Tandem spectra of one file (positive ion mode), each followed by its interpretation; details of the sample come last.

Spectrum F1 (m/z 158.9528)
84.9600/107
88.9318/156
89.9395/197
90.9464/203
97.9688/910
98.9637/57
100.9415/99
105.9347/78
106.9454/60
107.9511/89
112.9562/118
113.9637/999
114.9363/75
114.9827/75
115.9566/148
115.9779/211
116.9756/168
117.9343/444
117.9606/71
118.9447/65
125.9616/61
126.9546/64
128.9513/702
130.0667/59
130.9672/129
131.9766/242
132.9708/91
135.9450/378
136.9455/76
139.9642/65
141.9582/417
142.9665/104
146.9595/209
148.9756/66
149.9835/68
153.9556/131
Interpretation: Reads as inorganic or metal-containing ion. (p = 0.65). Retention 15.0 min.

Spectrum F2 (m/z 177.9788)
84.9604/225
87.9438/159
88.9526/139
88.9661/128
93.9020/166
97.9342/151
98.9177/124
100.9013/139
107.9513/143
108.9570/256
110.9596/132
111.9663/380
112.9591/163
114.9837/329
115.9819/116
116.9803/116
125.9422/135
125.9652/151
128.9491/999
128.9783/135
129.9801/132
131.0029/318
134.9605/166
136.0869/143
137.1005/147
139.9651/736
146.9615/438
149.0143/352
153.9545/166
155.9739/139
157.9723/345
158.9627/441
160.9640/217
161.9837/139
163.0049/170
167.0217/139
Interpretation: Reads as inorganic or metal-containing ion. (p = 0.65). Retention 15.0 min.

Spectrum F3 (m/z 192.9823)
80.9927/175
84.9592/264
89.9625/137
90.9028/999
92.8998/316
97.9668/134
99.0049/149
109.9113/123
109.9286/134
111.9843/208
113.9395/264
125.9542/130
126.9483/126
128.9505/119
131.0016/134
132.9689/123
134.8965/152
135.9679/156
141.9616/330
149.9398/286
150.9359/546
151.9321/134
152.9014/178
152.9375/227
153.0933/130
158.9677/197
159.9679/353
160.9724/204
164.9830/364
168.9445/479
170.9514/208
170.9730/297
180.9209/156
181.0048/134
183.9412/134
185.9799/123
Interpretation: Reads as inorganic or metal-containing ion. (p = 0.65). Retention 15.0 min.

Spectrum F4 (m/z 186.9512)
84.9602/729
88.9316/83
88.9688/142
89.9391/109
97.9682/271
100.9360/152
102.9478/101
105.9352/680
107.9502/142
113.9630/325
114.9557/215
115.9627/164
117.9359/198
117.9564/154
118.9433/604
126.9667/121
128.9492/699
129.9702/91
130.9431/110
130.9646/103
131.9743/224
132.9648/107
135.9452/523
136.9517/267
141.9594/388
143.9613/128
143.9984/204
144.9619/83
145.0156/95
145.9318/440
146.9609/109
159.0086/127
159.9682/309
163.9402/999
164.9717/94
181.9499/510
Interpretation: Reads as inorganic or metal-containing ion. (p = 0.65). Retention 15.0 min.

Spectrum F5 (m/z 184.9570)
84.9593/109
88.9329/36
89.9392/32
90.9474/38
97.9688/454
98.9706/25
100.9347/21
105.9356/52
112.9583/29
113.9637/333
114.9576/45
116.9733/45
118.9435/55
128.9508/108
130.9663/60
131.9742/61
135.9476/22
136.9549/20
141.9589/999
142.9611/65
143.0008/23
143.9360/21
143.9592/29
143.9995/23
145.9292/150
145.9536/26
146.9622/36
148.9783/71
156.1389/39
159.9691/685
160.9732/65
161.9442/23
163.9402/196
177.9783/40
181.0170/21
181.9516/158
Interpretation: Reads as inorganic or metal-containing ion. (p = 0.80). Retention 15.0 min.

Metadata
Sample origin: Homo sapiens
Instrument: maXis 4G
Preparation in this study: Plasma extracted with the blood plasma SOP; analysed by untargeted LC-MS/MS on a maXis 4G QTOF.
Clinical group: healthy
Material: blood plasma
Study: Nobel twin study blood plasma
